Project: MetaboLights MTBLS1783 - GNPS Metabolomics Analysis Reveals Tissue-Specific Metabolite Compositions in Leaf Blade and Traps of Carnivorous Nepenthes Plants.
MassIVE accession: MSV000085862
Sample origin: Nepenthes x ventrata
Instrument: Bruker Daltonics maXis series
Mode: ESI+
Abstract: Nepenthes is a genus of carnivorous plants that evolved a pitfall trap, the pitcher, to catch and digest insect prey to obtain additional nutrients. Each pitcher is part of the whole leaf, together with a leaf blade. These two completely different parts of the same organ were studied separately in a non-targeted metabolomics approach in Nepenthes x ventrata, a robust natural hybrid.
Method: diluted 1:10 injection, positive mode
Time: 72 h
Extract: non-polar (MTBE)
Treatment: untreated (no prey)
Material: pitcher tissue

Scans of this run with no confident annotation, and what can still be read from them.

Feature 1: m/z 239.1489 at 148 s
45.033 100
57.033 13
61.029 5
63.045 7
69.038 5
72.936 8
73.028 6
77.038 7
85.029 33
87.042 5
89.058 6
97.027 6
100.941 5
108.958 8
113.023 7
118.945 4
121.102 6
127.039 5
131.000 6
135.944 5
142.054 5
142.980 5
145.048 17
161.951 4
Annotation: Best ion formula, uncertain: C10H23O6+. The call may need more than this one scan. Confidence 0.66.
Structure candidates for C10H22O6 [M+H]+, most likely first: pentaethylene glycol, OCCOCCOCCOCCOCCO, p=0.51; none of these, p=0.49
Peaks: 45.033 C2H5O+; 57.033 C3H5O+; 61.029 C2H5O2+; 63.045 C2H7O2+; 73.028 C3H5O2+; 77.038 C6H5+; 85.029 C4H5O2+; 113.023 C5H5O3+; 121.102 C9H13+; 127.039 C6H7O3+

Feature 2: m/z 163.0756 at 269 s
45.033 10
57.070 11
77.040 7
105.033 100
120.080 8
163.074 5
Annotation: C10H11O2+; most likely C10H10O2 as [M+H]+. No structure assigned. Confidence 0.78.
Structure candidates for C10H10O2 [M+H]+, most likely first: Benzoylacetone, CC(=O)CC(=O)c1ccccc1, p=0.30; Allyl benzoate, C=CCOC(=O)c1ccccc1, p=0.07; 3-methyl-2,4-benzodioxepine, CC1OC=c2ccccc2=CO1, p=0.06; none of these, p=0.57
Peaks: 45.033 C2H5O+; 105.033 C7H5O+ (C3H6O lost); 163.074 C10H11O2+ (precursor)

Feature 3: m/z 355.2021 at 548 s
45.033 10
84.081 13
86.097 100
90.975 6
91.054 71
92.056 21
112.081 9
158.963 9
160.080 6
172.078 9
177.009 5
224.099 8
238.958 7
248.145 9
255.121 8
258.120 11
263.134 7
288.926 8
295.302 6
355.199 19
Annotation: Fragments with one fitting formula: 86.097 C5H12N+, 84.081 C5H10N+, 45.033 C2H5O+. Commonly read as 86.097 (leucine or isoleucine immonium), though other structures fit.

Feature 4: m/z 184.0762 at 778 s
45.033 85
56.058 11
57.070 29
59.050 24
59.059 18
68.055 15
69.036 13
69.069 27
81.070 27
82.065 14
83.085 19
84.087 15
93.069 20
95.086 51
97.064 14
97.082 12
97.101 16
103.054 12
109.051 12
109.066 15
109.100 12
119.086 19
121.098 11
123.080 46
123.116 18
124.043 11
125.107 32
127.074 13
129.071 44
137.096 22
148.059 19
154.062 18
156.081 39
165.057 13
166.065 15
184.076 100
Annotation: Losses from the precursor: H2O to 166.065, CO to 156.081. Fragments with one fitting formula: 156.081 C11H10N+, 129.071 C10H9+, 119.086 C9H11+, 103.054 C8H7+, 59.050 C3H7O+, 45.033 C2H5O+.

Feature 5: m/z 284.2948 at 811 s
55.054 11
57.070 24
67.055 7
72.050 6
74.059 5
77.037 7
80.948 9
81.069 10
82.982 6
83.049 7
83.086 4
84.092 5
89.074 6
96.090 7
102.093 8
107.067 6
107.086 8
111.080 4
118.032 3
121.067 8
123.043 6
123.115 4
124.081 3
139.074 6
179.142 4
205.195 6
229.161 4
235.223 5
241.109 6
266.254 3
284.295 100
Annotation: C18H38NO+; most likely C18H37NO as [M+H]+. No structure assigned.

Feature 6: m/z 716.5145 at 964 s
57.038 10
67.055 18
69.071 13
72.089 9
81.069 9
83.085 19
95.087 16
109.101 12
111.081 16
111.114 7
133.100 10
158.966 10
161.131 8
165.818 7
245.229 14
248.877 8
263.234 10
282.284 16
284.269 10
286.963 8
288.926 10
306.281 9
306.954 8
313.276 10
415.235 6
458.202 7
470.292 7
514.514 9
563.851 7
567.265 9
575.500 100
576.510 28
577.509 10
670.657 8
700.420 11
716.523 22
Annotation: C39H75NO8P+; most likely C39H74NO8P as [M+H]+. No structure assigned. Class: Glycerophospholipids. Confidence 0.75.
Peaks: 67.055 C5H7+; 69.071 C5H9+; 81.069 C6H9+; 83.085 C6H11+; 109.101 C8H13+; 111.081 C7H11O+; 133.100 C10H13+; 161.131 C12H17+; 306.281 C20H36NO+; 575.500 C37H67O4+; 576.510 C33H71NO4P+; 716.523 C39H75NO8P+ (precursor)

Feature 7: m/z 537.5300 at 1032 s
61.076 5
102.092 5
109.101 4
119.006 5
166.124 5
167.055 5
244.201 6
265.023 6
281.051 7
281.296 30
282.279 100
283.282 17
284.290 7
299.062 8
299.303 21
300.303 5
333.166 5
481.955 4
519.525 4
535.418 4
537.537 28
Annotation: Tentatively N-[2-(hexadecanoylamino)ethyl]hexadecanamide, CCCCCCCCCCCCCCCC(=O)NCCNC(=O)CCCCCCCCCCCCCCC or a related isomer (C34H68N2O2, [M+H]+). Class: Fatty Acyls. Confidence 0.63.
Structure candidates for C34H68N2O2 [M+H]+, most likely first: N-[2-(hexadecanoylamino)ethyl]hexadecanamide, CCCCCCCCCCCCCCCC(=O)NCCNC(=O)CCCCCCCCCCCCCCC, p=0.63; none of these, p=0.37
Peaks: 61.076 C2H9N2+; 102.092 C5H12NO+; 109.101 C8H13+; 281.296 C18H37N2+; 282.279 C18H36NO+; 299.303 C18H39N2O+; 519.525 C34H67N2O+ (H2O lost); 537.537 C34H69N2O2+ (precursor)

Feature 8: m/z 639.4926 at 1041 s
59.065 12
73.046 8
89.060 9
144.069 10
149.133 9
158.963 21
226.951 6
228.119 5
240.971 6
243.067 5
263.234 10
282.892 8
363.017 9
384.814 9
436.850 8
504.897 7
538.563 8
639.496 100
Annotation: Fragments with one fitting formula: 149.133 C11H17+, 89.060 C4H9O2+. Commonly read as 89.060 (polyethylene glycol unit), though other structures fit.
